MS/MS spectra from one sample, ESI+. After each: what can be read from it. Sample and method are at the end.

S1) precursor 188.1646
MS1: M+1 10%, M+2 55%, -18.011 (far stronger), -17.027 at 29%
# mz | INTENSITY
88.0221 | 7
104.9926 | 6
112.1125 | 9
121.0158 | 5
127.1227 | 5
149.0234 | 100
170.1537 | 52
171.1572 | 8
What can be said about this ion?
Tentative composition C10H22NO2+. This ion alone may not settle the call. Much of the strong signal is not assigned to this ion. It comes off at 317 s. CE 30.

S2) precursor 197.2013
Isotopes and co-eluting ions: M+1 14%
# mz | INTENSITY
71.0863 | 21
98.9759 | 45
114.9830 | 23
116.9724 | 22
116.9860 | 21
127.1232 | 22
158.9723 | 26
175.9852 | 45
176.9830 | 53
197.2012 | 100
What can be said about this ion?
Tentative composition C12H25N2+. This spectrum alone may not be enough to confirm it. Much of the strong signal is not assigned to this ion. It comes off at 317 s. CE 30.

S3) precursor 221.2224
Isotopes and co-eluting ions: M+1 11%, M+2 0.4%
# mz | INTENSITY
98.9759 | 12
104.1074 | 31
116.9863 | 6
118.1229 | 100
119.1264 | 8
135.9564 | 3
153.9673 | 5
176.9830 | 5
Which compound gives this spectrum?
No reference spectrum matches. No formula scored well. Fragments with one fitting formula: 118.1229 C6H16NO+, 104.1074 C5H14NO+. It comes off at 318 s. CE 30.

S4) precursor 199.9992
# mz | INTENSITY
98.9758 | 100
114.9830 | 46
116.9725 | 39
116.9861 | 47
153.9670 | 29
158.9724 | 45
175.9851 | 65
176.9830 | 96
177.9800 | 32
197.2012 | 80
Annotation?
Likely inorganic or metal-containing ion. This scan alone may not settle the call. The spectrum may be mixed. It comes off at 318 s. CE 30.

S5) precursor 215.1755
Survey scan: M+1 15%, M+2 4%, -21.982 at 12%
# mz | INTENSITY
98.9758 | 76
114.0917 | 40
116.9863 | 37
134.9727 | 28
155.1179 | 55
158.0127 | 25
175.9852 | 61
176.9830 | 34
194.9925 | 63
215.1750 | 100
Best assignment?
Tentative composition C11H23N2O2+. This spectrum alone may not be enough to confirm it. Much of the strong signal is not assigned to this ion. It comes off at 318 s. CE 30.

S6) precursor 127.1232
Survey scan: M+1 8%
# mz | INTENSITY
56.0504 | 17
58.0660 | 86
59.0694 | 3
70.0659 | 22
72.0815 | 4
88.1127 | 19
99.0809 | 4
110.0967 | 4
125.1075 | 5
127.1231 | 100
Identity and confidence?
Likely formula C7H14N2 ([M+H]+, ion C7H15N2+). It comes off at 319 s. CE 30.
Assigned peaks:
  m/z 56.0504 C3H6N+ (loss of C4H9N)
  m/z 58.0660 C3H8N+ (loss of C4H7N)
  m/z 70.0659 C4H8N+ (loss of C3H7N)
  m/z 72.0815 C4H10N+ (loss of C3H5N)
  m/z 88.1127 C5H14N+ (loss of C2HN)
  m/z 110.0967 C7H12N+ (loss of NH3)
  m/z 127.1231 C7H15N2+ (precursor)

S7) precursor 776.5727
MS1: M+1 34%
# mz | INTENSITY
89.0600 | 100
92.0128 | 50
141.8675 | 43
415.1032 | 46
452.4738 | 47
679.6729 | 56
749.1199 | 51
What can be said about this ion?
Composition C38H82NO14+; not identified further. This scan alone may not settle the call. It comes off at 320 s. CE 30.

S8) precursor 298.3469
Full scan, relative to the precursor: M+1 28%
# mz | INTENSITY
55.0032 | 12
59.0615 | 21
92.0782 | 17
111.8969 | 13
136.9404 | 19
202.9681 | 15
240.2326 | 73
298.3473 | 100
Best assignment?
Tentative composition C20H44N+. This scan alone may not settle the call. Much of the strong signal is not assigned to this ion. It comes off at 320 s. CE 30.

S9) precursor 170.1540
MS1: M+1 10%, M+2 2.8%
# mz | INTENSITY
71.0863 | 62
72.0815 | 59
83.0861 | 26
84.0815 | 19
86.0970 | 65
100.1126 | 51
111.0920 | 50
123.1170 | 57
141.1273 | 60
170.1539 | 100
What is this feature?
Likely formula C10H19NO ([M+H]+, ion C10H20NO+). It comes off at 320 s. CE 30.
Assigned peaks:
  m/z 71.0863 C5H11+ (loss of C5H9NO)
  m/z 72.0815 C4H10N+ (loss of C6H10O)
  m/z 83.0861 C6H11+ (loss of C4H9NO)
  m/z 84.0815 C5H10N+ (loss of C5H10O)
  m/z 86.0970 C5H12N+ (loss of C5H8O)
  m/z 100.1126 C6H14N+ (loss of C4H6O)
  m/z 123.1170 C9H15+ (loss of CH5NO)
  m/z 141.1273 C9H17O+ (loss of CH3N)
  m/z 170.1539 C10H20NO+ (precursor)

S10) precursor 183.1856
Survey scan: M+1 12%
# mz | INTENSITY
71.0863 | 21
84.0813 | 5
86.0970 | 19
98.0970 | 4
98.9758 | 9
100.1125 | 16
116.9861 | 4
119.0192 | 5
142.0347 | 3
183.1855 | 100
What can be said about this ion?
Likely formula C11H22N2 ([M+H]+, ion C11H23N2+). It comes off at 321 s. CE 30.
Assigned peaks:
  m/z 71.0863 C5H11+ (loss of C6H12N2)
  m/z 84.0813 C5H10N+ (loss of C6H13N)
  m/z 86.0970 C5H12N+ (loss of C6H11N)
  m/z 98.0970 C6H12N+ (loss of C5H11N)
  m/z 100.1125 C6H14N+ (loss of C5H9N)
  m/z 183.1855 C11H23N2+ (precursor)

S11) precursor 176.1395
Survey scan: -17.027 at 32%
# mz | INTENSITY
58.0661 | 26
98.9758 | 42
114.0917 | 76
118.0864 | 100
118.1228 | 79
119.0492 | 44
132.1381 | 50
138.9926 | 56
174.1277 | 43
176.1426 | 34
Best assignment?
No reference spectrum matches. No formula scored well. Fragments with one fitting formula: 118.1228 C6H16NO+, 118.0864 C5H12NO2+, 114.0917 C6H12NO+. It comes off at 322 s. CE 30.

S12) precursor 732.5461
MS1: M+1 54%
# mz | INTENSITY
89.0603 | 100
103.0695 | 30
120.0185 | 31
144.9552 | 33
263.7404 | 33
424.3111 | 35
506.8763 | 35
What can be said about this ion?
Tentative composition C36H78NO13+. Much of the strong signal is not assigned to this ion. It comes off at 322 s. CE 30.

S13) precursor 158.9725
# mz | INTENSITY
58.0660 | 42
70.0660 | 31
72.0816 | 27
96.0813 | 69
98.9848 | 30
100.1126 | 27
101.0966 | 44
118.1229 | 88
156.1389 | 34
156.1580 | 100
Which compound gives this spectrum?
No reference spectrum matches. No formula scored well. The spectrum may be mixed. It comes off at 323 s. CE 30.

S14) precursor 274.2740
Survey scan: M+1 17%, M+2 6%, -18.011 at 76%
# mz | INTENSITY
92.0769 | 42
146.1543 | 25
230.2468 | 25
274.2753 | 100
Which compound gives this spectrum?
Composition C16H36NO2+; not identified further. This scan alone may not settle the call. It comes off at 323 s. CE 30.

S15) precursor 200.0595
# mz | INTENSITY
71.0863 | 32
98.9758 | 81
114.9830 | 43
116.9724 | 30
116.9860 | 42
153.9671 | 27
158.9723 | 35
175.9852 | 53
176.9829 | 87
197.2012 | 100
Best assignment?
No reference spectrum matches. No formula scored well. Fragments with one fitting formula: 71.0863 C5H11+. The spectrum may be mixed. It comes off at 323 s. CE 30.

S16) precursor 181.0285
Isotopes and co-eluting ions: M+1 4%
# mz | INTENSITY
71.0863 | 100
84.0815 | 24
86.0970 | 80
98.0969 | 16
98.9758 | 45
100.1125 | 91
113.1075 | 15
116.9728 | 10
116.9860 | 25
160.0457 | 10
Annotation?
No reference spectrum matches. No formula scored well. It comes off at 324 s. CE 30.

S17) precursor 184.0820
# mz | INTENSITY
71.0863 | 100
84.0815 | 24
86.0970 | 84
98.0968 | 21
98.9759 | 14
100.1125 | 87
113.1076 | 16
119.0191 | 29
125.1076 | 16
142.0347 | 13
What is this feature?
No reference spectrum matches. No formula scored well. Fragments with one fitting formula: 113.1076 C6H13N2+. The spectrum may be mixed. It comes off at 324 s. CE 30.

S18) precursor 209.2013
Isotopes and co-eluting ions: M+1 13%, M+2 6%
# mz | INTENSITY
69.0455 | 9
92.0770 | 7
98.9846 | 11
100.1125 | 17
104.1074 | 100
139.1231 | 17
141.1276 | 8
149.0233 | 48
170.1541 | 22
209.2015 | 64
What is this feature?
Tentative composition C13H25N2+. This spectrum alone may not be enough to confirm it. Much of the strong signal is not assigned to this ion. It comes off at 325 s. CE 30.

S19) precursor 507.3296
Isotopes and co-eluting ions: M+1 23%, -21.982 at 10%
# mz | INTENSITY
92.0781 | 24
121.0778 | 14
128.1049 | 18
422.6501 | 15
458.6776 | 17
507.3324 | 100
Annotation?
Composition C27H48NaO7+; not identified further. This ion alone may not settle the call. It comes off at 325 s. CE 30.

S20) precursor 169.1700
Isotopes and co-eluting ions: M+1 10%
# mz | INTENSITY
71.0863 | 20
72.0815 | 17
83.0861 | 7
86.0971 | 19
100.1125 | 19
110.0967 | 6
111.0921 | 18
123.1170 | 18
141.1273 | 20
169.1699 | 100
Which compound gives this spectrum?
Tentative composition C10H21N2+. It comes off at 327 s. CE 30.
Assigned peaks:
  m/z 71.0863 C5H11+ (loss of C5H10N2)
  m/z 72.0815 C4H10N+ (loss of C6H11N)
  m/z 83.0861 C6H11+ (loss of C4H10N2)
  m/z 86.0971 C5H12N+ (loss of C5H9N)
  m/z 100.1125 C6H14N+ (loss of C4H7N)
  m/z 110.0967 C7H12N+ (loss of C3H9N)
  m/z 111.0921 C6H11N2+ (loss of C4H10)
  m/z 123.1170 C9H15+ (loss of CH6N2)
  m/z 169.1699 C10H21N2+ (precursor)

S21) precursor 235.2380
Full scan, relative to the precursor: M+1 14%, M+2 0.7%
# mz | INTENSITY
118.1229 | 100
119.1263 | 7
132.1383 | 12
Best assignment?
Tentative composition C12H31N2O2+. This spectrum alone may not be enough to confirm it. It comes off at 327 s. CE 30.
Assigned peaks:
  m/z 118.1229 C6H16NO+ (loss of C6H15NO)
  m/z 132.1383 C7H18NO+ (loss of C5H13NO)

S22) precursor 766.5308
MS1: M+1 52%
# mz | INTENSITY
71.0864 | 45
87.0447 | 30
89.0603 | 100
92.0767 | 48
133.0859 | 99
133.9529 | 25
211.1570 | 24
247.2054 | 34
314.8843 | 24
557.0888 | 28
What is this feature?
Tentative composition C39H76NO13+. It comes off at 327 s. CE 30.
Assigned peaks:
  m/z 71.0864 C5H11+
  m/z 87.0447 C4H7O2+
  m/z 89.0603 C4H9O2+
  m/z 133.0859 C6H13O3+

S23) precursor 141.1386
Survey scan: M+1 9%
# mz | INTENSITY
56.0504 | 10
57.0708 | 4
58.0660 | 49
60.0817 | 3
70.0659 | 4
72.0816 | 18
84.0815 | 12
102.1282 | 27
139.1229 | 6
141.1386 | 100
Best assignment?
Likely formula C8H16N2 ([M+H]+, ion C8H17N2+). It comes off at 328 s. CE 30.
Assigned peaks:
  m/z 56.0504 C3H6N+ (loss of C5H11N)
  m/z 57.0708 C4H9+ (loss of C4H8N2)
  m/z 58.0660 C3H8N+ (loss of C5H9N)
  m/z 60.0817 C3H10N+ (loss of C5H7N)
  m/z 70.0659 C4H8N+ (loss of C4H9N)
  m/z 72.0816 C4H10N+ (loss of C4H7N)
  m/z 84.0815 C5H10N+ (loss of C3H7N)
  m/z 102.1282 C6H16N+ (loss of C2HN)
  m/z 141.1386 C8H17N2+ (precursor)

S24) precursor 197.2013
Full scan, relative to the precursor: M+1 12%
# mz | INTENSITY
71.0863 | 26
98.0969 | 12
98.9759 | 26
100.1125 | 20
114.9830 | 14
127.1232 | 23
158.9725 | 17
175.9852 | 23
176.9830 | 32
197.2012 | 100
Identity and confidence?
Composition C12H25N2+; not identified further. This scan alone may not settle the call. It comes off at 328 s. CE 30.

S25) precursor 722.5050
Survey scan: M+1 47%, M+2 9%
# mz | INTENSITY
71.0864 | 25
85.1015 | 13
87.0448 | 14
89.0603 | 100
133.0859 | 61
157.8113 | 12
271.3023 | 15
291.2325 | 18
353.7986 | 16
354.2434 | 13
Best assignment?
[M+NH4]+ of C37H68O12; a weak lead is CCCCCCCCCc1ccc(OCCOCCOCCOCCOCCOCCOCCOCCOCCOCCOCCO)cc1 or something close to it. Class: Phenol ethers. It comes off at 329 s. CE 30.
Assigned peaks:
  m/z 71.0864 C5H11+
  m/z 85.1015 C6H13+
  m/z 87.0448 C4H7O2+
  m/z 89.0603 C4H9O2+
  m/z 133.0859 C6H13O3+
  m/z 291.2325 C19H31O2+
  m/z 354.2434 C23H32NO2+
Possible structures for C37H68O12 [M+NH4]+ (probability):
  CCCCCCCCCc1ccc(OCCOCCOCCOCCOCCOCCOCCOCCOCCOCCOCCO)cc1: 37%
  CCCCCCC(C)(C)c1ccc(OCCOCCOCCOCCOCCOCCOCCOCCOCCOCCOCCO)cc1: 11%
  CCC(C)CCC(CC)c1ccc(OCCOCCOCCOCCOCCOCCOCCOCCOCCOCCOCCO)cc1: 6%
  none of these: 46%

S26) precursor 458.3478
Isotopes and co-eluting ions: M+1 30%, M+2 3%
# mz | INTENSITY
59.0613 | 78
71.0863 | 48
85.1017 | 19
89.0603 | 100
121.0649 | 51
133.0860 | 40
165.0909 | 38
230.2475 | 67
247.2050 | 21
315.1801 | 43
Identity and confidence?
[M+NH4]+ of C25H44O6; a weak lead is CCCCCCCCCc1ccc(OCCOCCOCCOCCOCCO)cc1 or something close to it. It comes off at 329 s. CE 30.
Assigned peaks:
  m/z 71.0863 C5H11+
  m/z 85.1017 C6H13+
  m/z 121.0649 C8H9O+
  m/z 165.0909 C10H13O2+
Possible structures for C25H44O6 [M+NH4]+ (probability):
  CCCCCCCCCc1ccc(OCCOCCOCCOCCOCCO)cc1: 16%
  CCCCCCC(C)(C)c1ccc(OCCOCCOCCOCCOCCO)cc1: 13%
  none of these: 71%

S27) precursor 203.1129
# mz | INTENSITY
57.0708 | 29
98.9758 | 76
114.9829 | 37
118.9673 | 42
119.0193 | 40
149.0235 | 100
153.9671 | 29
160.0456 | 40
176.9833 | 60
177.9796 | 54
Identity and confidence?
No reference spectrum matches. No formula scored well. The spectrum may be mixed. It comes off at 329 s. CE 30.

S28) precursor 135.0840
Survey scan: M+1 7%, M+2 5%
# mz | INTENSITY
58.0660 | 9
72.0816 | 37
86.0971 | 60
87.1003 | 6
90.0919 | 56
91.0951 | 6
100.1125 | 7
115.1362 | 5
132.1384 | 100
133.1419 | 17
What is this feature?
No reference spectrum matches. No formula scored well. Fragments with one fitting formula: 72.0816 C4H10N+. It comes off at 329 s. CE 30.

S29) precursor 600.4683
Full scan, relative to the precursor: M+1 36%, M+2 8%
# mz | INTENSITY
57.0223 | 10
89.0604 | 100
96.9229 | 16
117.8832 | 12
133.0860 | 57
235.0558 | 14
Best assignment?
[M+NH4]+ of C30H62O10; a weak lead is Polidocanol, CCCCCCCCCCCCOCCOCCOCCOCCOCCOCCOCCOCCOCCO or something close to it. Class: Organooxygen compounds. It comes off at 329 s. CE 30.
Assigned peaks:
  m/z 89.0604 C4H9O2+
  m/z 133.0860 C6H13O3+
Possible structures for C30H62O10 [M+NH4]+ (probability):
  Polidocanol, CCCCCCCCCCCCOCCOCCOCCOCCOCCOCCOCCOCCOCCO: 61%
  CCCCCCOCCOCCOCCOCCOCCOCCOCCOCCOCCOCCCCCC: 13%
  CCCCCCCOCCOCCOCCOCCOCCOCCOCCOCCOCCOCCCCC: 9%
  CCCCCCCCCCCCC(O)COCCOCCOCCOCCOCCOCCOCCOCCO: 3%
  CCCCCCCCOCCOCCOCCOCCOCCOCCOCCOCCOCCOCCCC: 3%
  none of these: 11%

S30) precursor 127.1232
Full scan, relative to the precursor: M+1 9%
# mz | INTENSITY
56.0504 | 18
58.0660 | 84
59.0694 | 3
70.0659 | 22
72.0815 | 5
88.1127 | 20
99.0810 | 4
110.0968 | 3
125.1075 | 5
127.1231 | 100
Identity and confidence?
Likely formula C7H14N2 ([M+H]+, ion C7H15N2+). It comes off at 330 s. CE 30.
Assigned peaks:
  m/z 56.0504 C3H6N+ (loss of C4H9N)
  m/z 58.0660 C3H8N+ (loss of C4H7N)
  m/z 70.0659 C4H8N+ (loss of C3H7N)
  m/z 72.0815 C4H10N+ (loss of C3H5N)
  m/z 88.1127 C5H14N+ (loss of C2HN)
  m/z 127.1231 C7H15N2+ (precursor)

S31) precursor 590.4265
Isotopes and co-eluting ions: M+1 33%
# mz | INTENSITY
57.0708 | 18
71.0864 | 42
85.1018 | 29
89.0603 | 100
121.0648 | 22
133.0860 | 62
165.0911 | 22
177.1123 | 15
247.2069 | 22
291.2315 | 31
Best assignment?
[M+NH4]+ of C31H56O9; a weak lead is CCCCCCCCCc1ccc(OCCOCCOCCOCCOCCOCCOCCOCCO)cc1 or something close to it. It comes off at 330 s. CE 30.
Assigned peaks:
  m/z 57.0708 C4H9+
  m/z 71.0864 C5H11+
  m/z 85.1018 C6H13+
  m/z 121.0648 C8H9O+
  m/z 165.0911 C10H13O2+
  m/z 247.2069 C17H27O+
Possible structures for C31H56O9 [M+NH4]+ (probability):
  CCCCCCCCCc1ccc(OCCOCCOCCOCCOCCOCCOCCOCCO)cc1: 42%
  CCCCCCC(C)(C)c1ccc(OCCOCCOCCOCCOCCOCCOCCOCCO)cc1: 7%
  CCC(C)CCC(CC)c1ccc(OCCOCCOCCOCCOCCOCCOCCOCCO)cc1: 3%
  none of these: 48%

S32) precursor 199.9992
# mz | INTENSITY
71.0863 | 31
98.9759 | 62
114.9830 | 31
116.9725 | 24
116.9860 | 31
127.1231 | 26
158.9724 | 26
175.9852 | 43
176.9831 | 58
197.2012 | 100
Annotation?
Likely inorganic or metal-containing ion. This scan alone may not settle the call. The spectrum may be mixed. It comes off at 331 s. CE 30.

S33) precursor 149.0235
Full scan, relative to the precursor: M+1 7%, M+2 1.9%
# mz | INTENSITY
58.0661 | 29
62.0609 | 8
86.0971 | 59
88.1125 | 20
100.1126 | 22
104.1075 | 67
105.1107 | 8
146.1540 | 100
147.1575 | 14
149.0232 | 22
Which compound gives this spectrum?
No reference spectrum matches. No formula scored well. It comes off at 331 s. CE 30.

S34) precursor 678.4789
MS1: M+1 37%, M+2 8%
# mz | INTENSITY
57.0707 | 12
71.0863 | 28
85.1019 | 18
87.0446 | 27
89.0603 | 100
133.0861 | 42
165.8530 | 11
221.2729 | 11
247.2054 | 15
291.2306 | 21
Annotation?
[M+NH4]+ of C35H64O11; a weak lead is CC(C)CCCCCCc1ccc(OCCOCCOCCOCCOCCOCCOCCOCCOCCOCCO)cc1 or something close to it. Class: Phenol ethers. It comes off at 332 s. CE 30.
Assigned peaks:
  m/z 57.0707 C4H9+
  m/z 71.0863 C5H11+
  m/z 85.1019 C6H13+
  m/z 87.0446 C4H7O2+
  m/z 89.0603 C4H9O2+
  m/z 133.0861 C6H13O3+
Possible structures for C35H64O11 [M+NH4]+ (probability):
  CCCCCCCCCc1ccc(OCCOCCOCCOCCOCCOCCOCCOCCOCCOCCO)cc1: 29%
  CCCCCCC(C)(C)c1ccc(OCCOCCOCCOCCOCCOCCOCCOCCOCCOCCO)cc1: 14%
  CC(C)C(C)CC(C)(C)c1ccc(OCCOCCOCCOCCOCCOCCOCCOCCOCCOCCO)cc1: 6%
  CC(C)CCCCCCc1ccc(OCCOCCOCCOCCOCCOCCOCCOCCOCCOCCO)cc1: 3%
  none of these: 48%

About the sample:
Sample origin: Homo sapiens
Instrument: Thermo Q Exactive Orbitrap
Strain: THP1
Material: cultured cells
Genotype: IFITM3 overexpression
Sample: group: THP1 Oe-IFITM3; chromatography: Reversed phase; ACQUITY UPLC HSS T3 (150 x 2.1mm,1.8um)
Dataset: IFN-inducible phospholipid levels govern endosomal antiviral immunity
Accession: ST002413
